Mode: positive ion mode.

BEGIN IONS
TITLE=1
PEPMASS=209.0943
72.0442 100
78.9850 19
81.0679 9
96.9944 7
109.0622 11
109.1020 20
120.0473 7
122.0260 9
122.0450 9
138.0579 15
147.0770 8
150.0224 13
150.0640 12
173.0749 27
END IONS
Tentative composition C7H17N2O3S+. The call may need more than this one scan. It comes off at 3.0 min.
Peak assignments: 173.0749 = C7H13N2OS+ (2 H2O lost) | 150.0224 = C4H8NO3S+ (C3H9N lost) | 147.0770 = C5H11N2O3+ (C2H6S lost) | 138.0579 = C4H12NO2S+ (C3H5NO lost) | 122.0260 = C3H8NO2S+ (C4H9NO lost) | 120.0473 = C4H10NOS+ (C3H7NO2 lost) | 96.9944 = CH5O3S+ | 78.9850 = CH3O2S+ | 72.0442 = C3H6NO+

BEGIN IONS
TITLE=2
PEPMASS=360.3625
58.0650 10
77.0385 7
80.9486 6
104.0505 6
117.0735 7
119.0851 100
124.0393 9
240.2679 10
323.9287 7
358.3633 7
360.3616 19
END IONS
[M]+ of C25H46N; a weak lead is (4-ethylphenyl)methyl-dimethyl-tetradecylazanium, CCCCCCCCCCCCCC[N+](C)(C)Cc1ccc(CC)cc1 or something close to it. It comes off at 6.4 min.
Peak assignments: 360.3616 = C25H46N+ precursor | 240.2679 = C16H34N+ | 119.0851 = C9H11+ | 77.0385 = C6H5+ | 58.0650 = C3H8N+
Candidates for C25H46N [M]+, with the chance of each: (4-ethylphenyl)methyl-dimethyl-tetradecylazanium, CCCCCCCCCCCCCC[N+](C)(C)Cc1ccc(CC)cc1 (0.35) | something else (0.65)

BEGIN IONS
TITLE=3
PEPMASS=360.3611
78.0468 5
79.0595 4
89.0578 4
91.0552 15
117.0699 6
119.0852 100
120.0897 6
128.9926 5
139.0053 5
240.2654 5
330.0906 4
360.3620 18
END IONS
Composition C25H46N+; not identified further. A better scan would help confirm this. It comes off at 7.0 min.
Peak assignments: 360.3620 = C25H46N+ precursor | 119.0852 = C9H11+ | 117.0699 = C9H9+ | 91.0552 = C7H7+

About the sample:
Organism: Nepenthes x ventrata
MS platform: Bruker Daltonics maXis series
Material: pitcher tissue
Time: 72 h
Method: diluted 1:10 injection, positive mode
Treatment: untreated (no prey)
Extract: non-polar (MTBE)
Data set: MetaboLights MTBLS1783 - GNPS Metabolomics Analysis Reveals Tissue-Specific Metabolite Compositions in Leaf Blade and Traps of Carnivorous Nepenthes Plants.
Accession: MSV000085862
